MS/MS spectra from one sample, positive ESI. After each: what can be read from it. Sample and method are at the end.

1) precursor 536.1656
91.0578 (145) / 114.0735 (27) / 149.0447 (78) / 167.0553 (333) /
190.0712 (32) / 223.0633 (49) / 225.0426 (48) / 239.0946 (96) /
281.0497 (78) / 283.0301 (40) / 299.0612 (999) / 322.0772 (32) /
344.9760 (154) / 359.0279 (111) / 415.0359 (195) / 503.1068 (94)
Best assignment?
Reads as siloxane background ion. It comes off at 909 s.

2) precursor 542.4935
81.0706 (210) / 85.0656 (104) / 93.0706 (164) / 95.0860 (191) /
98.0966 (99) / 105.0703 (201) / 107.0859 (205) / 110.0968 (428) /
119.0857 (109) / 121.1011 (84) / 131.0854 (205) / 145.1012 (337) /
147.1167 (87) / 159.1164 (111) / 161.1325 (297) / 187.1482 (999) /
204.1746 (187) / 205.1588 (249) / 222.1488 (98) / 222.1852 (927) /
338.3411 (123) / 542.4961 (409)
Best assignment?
Formula candidates: C36H64NO2+ (score 0.88, explains 82%). Top candidate: [M+H]+ of C36H63NO2. Assuming C36H64NO2+: assigned ions: 222.1852 C14H24NO+, 222.1488 C13H20NO2+, 205.1588 C14H21O+, 204.1746 C14H22N+, 187.1482 C14H19+, 161.1325 C12H17+, 159.1164 C12H15+, 147.1167 C11H15+, 145.1012 C11H13+, 131.0854 C10H11+, 121.1011 C9H13+, 119.0857 C9H11+, 110.0968 C7H12N+, 107.0859 C8H11+, 105.0703 C8H9+, 98.0966 C6H12N+, 95.0860 C7H11+, 93.0706 C7H9+, 85.0656 C5H9O+, 81.0706 C6H9+. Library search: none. It comes off at 926 s.

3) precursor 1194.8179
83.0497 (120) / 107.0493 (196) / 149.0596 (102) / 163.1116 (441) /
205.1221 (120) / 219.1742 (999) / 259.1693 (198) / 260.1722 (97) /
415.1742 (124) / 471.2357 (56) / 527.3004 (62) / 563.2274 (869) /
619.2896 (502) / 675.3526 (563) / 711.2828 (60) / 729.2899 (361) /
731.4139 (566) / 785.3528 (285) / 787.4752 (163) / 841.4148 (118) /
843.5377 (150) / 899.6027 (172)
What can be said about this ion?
Likely Antioxidant 1010, CC(C)(C)c1cc(CCC(=O)OCC(COC(=O)CCc2cc(C(C)(C)C)c(O)c(C(C)(C)C)c2)(COC(=O)CCc2cc(C(C)(C)C)c(O)c(C(C)(C)C)c2)COC(=O)CCc2cc(C(C)(C)C)c(O)c(C(C)(C)C)c2)cc(C(C)(C)C)c1O (C73H108O12, [M+NH4]+). It comes off at 914 s.
Chance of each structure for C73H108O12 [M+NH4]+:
  0.85 Antioxidant 1010, CC(C)(C)c1cc(CCC(=O)OCC(COC(=O)CCc2cc(C(C)(C)C)c(O)c(C(C)(C)C)c2)(COC(=O)CCc2cc(C(C)(C)C)c(O)c(C(C)(C)C)c2)COC(=O)CCc2cc(C(C)(C)C)c(O)c(C(C)(C)C)c2)cc(C(C)(C)C)c1O
  0.15 not listed
Peak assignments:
  m/z 83.0497 C5H7O+
  m/z 107.0493 C7H7O+ hydroxybenzyl
  m/z 149.0596 C9H9O2+
  m/z 163.1116 C11H15O+
  m/z 205.1221 C13H17O2+
  m/z 219.1742 C15H23O+
  m/z 259.1693 C17H23O2+
  m/z 675.3526 C40H51O9+
  m/z 785.3528 C45H53O12+
  m/z 899.6027 C56H83O9+

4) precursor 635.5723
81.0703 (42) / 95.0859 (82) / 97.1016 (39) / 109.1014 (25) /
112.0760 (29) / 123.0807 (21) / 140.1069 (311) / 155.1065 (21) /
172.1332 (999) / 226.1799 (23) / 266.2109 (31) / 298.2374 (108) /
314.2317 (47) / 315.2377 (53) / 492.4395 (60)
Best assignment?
Formula candidates: C39H75N2O4+ (score 0.77, explains 59%). Assuming C39H75N2O4+: peaks explained: 298.2374 C17H32NO3+, 172.1332 C9H18NO2+, 140.1069 C8H14NO+, 95.0859 C7H11+, 81.0703 C6H9+. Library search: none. It comes off at 922 s.

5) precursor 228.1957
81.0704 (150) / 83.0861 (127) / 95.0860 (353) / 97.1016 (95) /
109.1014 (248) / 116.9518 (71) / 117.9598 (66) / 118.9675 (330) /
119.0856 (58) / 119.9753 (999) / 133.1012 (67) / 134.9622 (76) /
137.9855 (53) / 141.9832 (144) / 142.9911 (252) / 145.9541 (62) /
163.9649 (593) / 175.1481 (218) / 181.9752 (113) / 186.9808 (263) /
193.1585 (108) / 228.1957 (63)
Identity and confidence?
Ion formula probably C13H26NO2+. This spectrum alone may not be enough to confirm it. Much of the strong signal is not assigned to this ion. It comes off at 913 s.

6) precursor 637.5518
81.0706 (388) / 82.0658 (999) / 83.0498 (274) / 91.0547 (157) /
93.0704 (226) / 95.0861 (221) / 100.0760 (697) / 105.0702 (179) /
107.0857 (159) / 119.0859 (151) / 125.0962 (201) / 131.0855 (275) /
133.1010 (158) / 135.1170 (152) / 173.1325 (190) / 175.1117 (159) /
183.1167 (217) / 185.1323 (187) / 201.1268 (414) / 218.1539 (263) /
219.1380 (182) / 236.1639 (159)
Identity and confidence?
Fragments with one fitting formula: 173.1325 C13H17+, 135.1170 C10H15+, 131.0855 C10H11+, 125.0962 C8H13O+, 119.0859 C9H11+, 107.0857 C8H11+, 105.0702 C8H9+, 100.0760 C5H10NO+, 95.0861 C7H11+, 93.0704 C7H9+, 91.0547 C7H7+, 83.0498 C5H7O+, 82.0658 C5H8N+. Possible markers: 91.0547 (benzyl or tropylium). Formula: undetermined. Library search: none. It comes off at 903 s.

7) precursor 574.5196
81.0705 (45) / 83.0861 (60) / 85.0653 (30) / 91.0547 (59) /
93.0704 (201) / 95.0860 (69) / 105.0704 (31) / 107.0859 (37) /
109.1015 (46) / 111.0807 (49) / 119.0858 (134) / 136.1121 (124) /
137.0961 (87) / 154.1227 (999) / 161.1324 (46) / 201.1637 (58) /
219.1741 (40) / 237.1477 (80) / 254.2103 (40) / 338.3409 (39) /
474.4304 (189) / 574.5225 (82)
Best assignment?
Ion formula probably C37H68NO3+. It comes off at 927 s.
Peak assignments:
  m/z 81.0705 C6H9+
  m/z 83.0861 C6H11+
  m/z 91.0547 C7H7+
  m/z 93.0704 C7H9+
  m/z 95.0860 C7H11+
  m/z 109.1015 C8H13+
  m/z 111.0807 C7H11O+
  m/z 119.0858 C9H11+
  m/z 136.1121 C9H14N+
  m/z 137.0961 C9H13O+
  m/z 154.1227 C9H16NO+
  m/z 161.1324 C12H17+
  m/z 201.1637 C15H21+
  m/z 474.4304 C31H56NO2+
  m/z 574.5225 C37H68NO3+ (precursor)

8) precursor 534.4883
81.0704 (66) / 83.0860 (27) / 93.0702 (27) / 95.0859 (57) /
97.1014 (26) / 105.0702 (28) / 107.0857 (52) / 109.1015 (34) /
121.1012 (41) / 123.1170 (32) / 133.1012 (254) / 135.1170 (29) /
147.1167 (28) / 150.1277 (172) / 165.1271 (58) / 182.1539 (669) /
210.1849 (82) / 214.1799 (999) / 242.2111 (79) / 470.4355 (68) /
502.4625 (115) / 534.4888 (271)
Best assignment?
Ion formula probably C34H64NO3+. It comes off at 917 s.
Peak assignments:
  m/z 81.0704 C6H9+
  m/z 95.0859 C7H11+
  m/z 107.0857 C8H11+
  m/z 121.1012 C9H13+
  m/z 133.1012 C10H13+
  m/z 150.1277 C10H16N+
  m/z 165.1271 C11H17O+
  m/z 182.1539 C11H20NO+
  m/z 210.1849 C13H24NO+
  m/z 214.1799 C12H24NO2+
  m/z 242.2111 C14H28NO2+
  m/z 470.4355 C32H56NO+ (loss of C2H8O2)
  m/z 502.4625 C33H60NO2+ (loss of CH4O)
  m/z 534.4888 C34H64NO3+ (precursor)

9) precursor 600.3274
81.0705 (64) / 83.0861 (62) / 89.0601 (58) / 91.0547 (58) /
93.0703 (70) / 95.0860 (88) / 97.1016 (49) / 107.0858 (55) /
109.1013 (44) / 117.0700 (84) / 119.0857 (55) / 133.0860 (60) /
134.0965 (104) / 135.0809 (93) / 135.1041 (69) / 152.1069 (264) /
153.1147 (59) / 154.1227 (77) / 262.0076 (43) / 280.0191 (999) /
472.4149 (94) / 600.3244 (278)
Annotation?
Fragments with one fitting formula: 154.1227 C9H16NO+, 152.1069 C9H14NO+, 135.0809 C9H11O+, 134.0965 C9H12N+, 133.0860 C6H13O3+, 119.0857 C9H11+, 117.0700 C9H9+, 107.0858 C8H11+, 95.0860 C7H11+, 93.0703 C7H9+, 91.0547 C7H7+, 89.0601 C4H9O2+, 83.0861 C6H11+, 81.0705 C6H9+. Formula: undetermined. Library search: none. It comes off at 924 s.

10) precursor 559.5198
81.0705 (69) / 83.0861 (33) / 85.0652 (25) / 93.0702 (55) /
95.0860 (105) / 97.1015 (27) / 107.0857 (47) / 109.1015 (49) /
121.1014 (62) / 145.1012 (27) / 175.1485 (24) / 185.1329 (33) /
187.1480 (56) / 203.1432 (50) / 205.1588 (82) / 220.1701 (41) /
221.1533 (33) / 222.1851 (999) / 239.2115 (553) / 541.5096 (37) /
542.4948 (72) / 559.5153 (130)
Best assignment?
Ion formula probably C36H67N2O2+. It comes off at 902 s.
Peak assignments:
  m/z 81.0705 C6H9+
  m/z 93.0702 C7H9+
  m/z 95.0860 C7H11+
  m/z 107.0857 C8H11+
  m/z 109.1015 C8H13+
  m/z 121.1014 C9H13+
  m/z 187.1480 C14H19+
  m/z 203.1432 C14H19O+
  m/z 205.1588 C14H21O+
  m/z 220.1701 C14H22NO+
  m/z 222.1851 C14H24NO+
  m/z 239.2115 C14H27N2O+
  m/z 542.4948 C36H64NO2+ (loss of NH3)
  m/z 559.5153 C36H67N2O2+ (precursor)

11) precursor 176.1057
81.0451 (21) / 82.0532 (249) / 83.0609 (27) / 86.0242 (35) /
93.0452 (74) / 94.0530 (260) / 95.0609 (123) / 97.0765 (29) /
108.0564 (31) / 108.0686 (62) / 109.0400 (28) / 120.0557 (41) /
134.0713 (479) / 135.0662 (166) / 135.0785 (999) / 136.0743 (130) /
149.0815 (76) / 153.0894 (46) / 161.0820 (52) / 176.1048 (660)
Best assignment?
Fragments with one fitting formula: 149.0815 C6H13O4+, 134.0713 C7H8N3+. Formula: undetermined. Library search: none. It comes off at 908 s.

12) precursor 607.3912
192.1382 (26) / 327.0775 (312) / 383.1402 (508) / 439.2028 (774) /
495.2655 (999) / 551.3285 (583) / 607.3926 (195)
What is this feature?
Likely formula C38H55O4P ([M+H]+, ion C38H56O4P+). It comes off at 914 s.

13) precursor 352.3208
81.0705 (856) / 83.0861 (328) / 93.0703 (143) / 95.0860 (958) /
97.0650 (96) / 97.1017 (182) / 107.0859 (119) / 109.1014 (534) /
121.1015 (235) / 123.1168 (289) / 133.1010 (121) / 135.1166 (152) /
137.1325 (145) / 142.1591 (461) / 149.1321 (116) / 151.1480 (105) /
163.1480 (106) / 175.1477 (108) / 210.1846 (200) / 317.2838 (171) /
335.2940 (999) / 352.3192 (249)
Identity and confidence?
Composition C22H42NO2+; not identified further. It comes off at 916 s.
Peak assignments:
  m/z 81.0705 C6H9+
  m/z 83.0861 C6H11+
  m/z 93.0703 C7H9+
  m/z 95.0860 C7H11+
  m/z 97.0650 C6H9O+
  m/z 97.1017 C7H13+
  m/z 107.0859 C8H11+
  m/z 109.1014 C8H13+
  m/z 121.1015 C9H13+
  m/z 123.1168 C9H15+
  m/z 133.1010 C10H13+
  m/z 135.1166 C10H15+
  m/z 137.1325 C10H17+
  m/z 149.1321 C11H17+
  m/z 151.1480 C11H19+
  m/z 163.1480 C12H19+
  m/z 175.1477 C13H19+
  m/z 317.2838 C22H37O+ (loss of H2O + NH3)
  m/z 352.3192 C22H42NO2+ (precursor)

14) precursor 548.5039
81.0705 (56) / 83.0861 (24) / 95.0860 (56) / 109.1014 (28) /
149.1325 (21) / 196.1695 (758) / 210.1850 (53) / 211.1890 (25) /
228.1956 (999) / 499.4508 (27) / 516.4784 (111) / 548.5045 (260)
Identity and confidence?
Ion formula probably C35H66NO3+. This spectrum alone may not be enough to confirm it. It comes off at 909 s.
Peak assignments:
  m/z 81.0705 C6H9+
  m/z 95.0860 C7H11+
  m/z 196.1695 C12H22NO+
  m/z 210.1850 C13H24NO+
  m/z 228.1956 C13H26NO2+
  m/z 516.4784 C34H62NO2+ (loss of CH4O)
  m/z 548.5045 C35H66NO3+ (precursor)

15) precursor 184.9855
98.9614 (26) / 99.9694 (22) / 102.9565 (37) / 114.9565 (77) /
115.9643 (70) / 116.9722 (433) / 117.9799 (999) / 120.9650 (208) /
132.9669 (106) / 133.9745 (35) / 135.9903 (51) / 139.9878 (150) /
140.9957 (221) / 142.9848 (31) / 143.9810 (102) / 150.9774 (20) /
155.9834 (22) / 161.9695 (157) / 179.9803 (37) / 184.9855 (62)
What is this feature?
Reads as inorganic or metal-containing ion. It comes off at 920 s.

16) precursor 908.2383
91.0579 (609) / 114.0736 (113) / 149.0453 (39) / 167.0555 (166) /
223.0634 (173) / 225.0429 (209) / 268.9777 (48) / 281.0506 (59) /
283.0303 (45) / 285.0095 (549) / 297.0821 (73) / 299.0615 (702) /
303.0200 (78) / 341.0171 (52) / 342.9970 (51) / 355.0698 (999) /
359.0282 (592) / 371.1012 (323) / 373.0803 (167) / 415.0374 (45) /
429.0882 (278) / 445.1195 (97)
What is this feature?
Reads as siloxane background ion. It comes off at 927 s.

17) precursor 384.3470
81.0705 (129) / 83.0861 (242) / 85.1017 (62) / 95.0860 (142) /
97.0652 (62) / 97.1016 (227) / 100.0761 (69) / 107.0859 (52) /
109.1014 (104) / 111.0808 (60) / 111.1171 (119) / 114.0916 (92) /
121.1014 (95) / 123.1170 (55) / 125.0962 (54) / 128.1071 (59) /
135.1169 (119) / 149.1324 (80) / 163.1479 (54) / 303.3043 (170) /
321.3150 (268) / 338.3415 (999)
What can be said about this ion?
Composition C23H46NO3+; not identified further. It comes off at 904 s.
Peak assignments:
  m/z 81.0705 C6H9+
  m/z 83.0861 C6H11+
  m/z 85.1017 C6H13+
  m/z 95.0860 C7H11+
  m/z 97.0652 C6H9O+
  m/z 97.1016 C7H13+
  m/z 100.0761 C5H10NO+
  m/z 107.0859 C8H11+
  m/z 109.1014 C8H13+
  m/z 111.0808 C7H11O+
  m/z 111.1171 C8H15+
  m/z 114.0916 C6H12NO+
  m/z 121.1014 C9H13+
  m/z 123.1170 C9H15+
  m/z 125.0962 C8H13O+
  m/z 128.1071 C7H14NO+
  m/z 135.1169 C10H15+
  m/z 149.1324 C11H17+
  m/z 163.1479 C12H19+
  m/z 321.3150 C22H41O+ (loss of CH5NO2)

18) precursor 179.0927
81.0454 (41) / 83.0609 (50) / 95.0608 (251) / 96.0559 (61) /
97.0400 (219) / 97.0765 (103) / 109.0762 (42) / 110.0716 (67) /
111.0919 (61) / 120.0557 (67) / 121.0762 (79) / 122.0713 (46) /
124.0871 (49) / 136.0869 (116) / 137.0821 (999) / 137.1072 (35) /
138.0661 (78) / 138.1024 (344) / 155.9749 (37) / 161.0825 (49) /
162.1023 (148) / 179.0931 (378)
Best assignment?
Likely formula C8H10N4O ([M+H]+, ion C8H11N4O+). It comes off at 923 s.
Peak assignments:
  m/z 81.0454 C4H5N2+ (loss of C4H6N2O)
  m/z 83.0609 C4H7N2+ (loss of C4H4N2O)
  m/z 95.0608 C5H7N2+ (loss of C3H4N2O)
  m/z 96.0559 C4H6N3+ (loss of C4H5NO)
  m/z 97.0400 C4H5N2O+ (loss of C4H6N2)
  m/z 97.0765 C5H9N2+ (loss of C3H2N2O)
  m/z 109.0762 C6H9N2+ (loss of C2H2N2O)
  m/z 110.0716 C5H8N3+ (loss of C3H3NO)
  m/z 111.0919 C6H11N2+ (loss of C2N2O)
  m/z 120.0557 C6H6N3+ (loss of C2H5NO)
  m/z 121.0762 C7H9N2+ (loss of CH2N2O)
  m/z 122.0713 C6H8N3+ (loss of C2H3NO)
  m/z 124.0871 C6H10N3+ (loss of C2HNO)
  m/z 136.0869 C7H10N3+ (loss of HNCO)
  m/z 137.0821 C6H9N4+ (loss of C2H2O)
  m/z 138.0661 C6H8N3O+ (loss of C2H3N)
  m/z 161.0825 C8H9N4+ (loss of H2O)
  m/z 179.0931 C8H11N4O+ (precursor)

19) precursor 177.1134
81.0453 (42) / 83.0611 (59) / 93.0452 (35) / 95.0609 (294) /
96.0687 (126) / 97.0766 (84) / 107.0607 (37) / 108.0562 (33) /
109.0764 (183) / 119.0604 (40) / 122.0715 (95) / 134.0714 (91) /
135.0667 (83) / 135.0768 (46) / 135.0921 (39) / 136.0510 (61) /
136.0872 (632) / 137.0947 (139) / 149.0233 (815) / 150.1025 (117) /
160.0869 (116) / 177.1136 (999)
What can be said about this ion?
Composition C9H13N4+; not identified further. It comes off at 915 s.
Peak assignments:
  m/z 81.0453 C4H5N2+ (loss of C5H8N2)
  m/z 83.0611 C4H7N2+ (loss of C5H6N2)
  m/z 93.0452 C5H5N2+ (loss of C4H8N2)
  m/z 95.0609 C5H7N2+ (loss of C4H6N2)
  m/z 97.0766 C5H9N2+ (loss of C4H4N2)
  m/z 107.0607 C6H7N2+ (loss of C3H6N2)
  m/z 108.0562 C5H6N3+ (loss of C4H7N)
  m/z 109.0764 C6H9N2+ (loss of C3H4N2)
  m/z 119.0604 C7H7N2+ (loss of C2H6N2)
  m/z 122.0715 C6H8N3+ (loss of C3H5N)
  m/z 134.0714 C7H8N3+ (loss of C2H5N)
  m/z 135.0667 C6H7N4+ (loss of C3H6)
  m/z 135.0921 C8H11N2+ (loss of CH2N2)
  m/z 136.0872 C7H10N3+ (loss of C2H3N)
  m/z 137.0947 C7H11N3+•
  m/z 150.1025 C8H12N3+ (loss of HCN)
  m/z 160.0869 C9H10N3+ (loss of NH3)
  m/z 177.1136 C9H13N4+ (precursor)

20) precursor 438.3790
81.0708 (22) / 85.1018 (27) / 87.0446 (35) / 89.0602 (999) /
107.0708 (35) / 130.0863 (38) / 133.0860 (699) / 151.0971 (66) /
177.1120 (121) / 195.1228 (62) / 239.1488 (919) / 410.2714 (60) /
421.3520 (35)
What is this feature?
Likely formula C23H48O6 ([M+NH4]+, ion C23H52NO6+). Likely class: Organooxygen compounds. It comes off at 928 s.
Chance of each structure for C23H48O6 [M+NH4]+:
  0.20 2-[2-[2-[2-(2-tridecoxyethoxy)ethoxy]ethoxy]ethoxy]ethanol, CCCCCCCCCCCCCOCCOCCOCCOCCOCCO
  0.11 CCCCCCCCCCCC(C)OCCOCCOCCOCCOCCO (in silico)
  0.69 not listed
Peak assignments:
  m/z 151.0971 C6H15O4+
  m/z 195.1228 C8H19O5+
  m/z 239.1488 C10H23O6+

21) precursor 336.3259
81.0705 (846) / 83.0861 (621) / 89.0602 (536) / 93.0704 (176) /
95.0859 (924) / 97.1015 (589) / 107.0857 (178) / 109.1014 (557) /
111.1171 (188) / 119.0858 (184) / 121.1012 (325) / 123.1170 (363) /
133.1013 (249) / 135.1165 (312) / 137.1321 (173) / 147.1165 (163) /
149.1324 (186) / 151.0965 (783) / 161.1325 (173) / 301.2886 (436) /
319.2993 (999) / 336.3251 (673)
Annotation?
Ion formula probably C22H42NO+. It comes off at 913 s.
Peak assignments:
  m/z 81.0705 C6H9+
  m/z 83.0861 C6H11+
  m/z 93.0704 C7H9+
  m/z 95.0859 C7H11+
  m/z 97.1015 C7H13+
  m/z 107.0857 C8H11+
  m/z 109.1014 C8H13+
  m/z 111.1171 C8H15+
  m/z 119.0858 C9H11+
  m/z 121.1012 C9H13+
  m/z 123.1170 C9H15+
  m/z 133.1013 C10H13+
  m/z 135.1165 C10H15+
  m/z 137.1321 C10H17+
  m/z 147.1165 C11H15+
  m/z 149.1324 C11H17+
  m/z 161.1325 C12H17+
  m/z 336.3251 C22H42NO+ (precursor)

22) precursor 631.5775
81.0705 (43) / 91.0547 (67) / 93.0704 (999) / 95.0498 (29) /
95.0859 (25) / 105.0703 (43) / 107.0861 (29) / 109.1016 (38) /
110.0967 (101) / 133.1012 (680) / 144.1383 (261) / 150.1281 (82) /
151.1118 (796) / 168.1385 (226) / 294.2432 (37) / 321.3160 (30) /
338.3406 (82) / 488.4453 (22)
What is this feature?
Formula candidates: C40H75N2O3+ (score 0.66, explains 94%). Top candidate: [M+H]+ of C40H74N2O3. Assuming C40H75N2O3+: fragment formulas: 168.1385 C10H18NO+, 151.1118 C10H15O+, 150.1281 C10H16N+, 144.1383 C8H18NO+, 133.1012 C10H13+, 110.0967 C7H12N+, 105.0703 C8H9+, 93.0704 C7H9+, 91.0547 C7H7+, 81.0705 C6H9+. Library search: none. It comes off at 913 s.

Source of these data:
Species named by the depositors: Microbiota
Acquired on: Q Exactive
Method: Q Exactive
Material: coral reef dissolved organic matter
Dataset: 190325 TX CU18 MCSMAC MeOH H20 FA
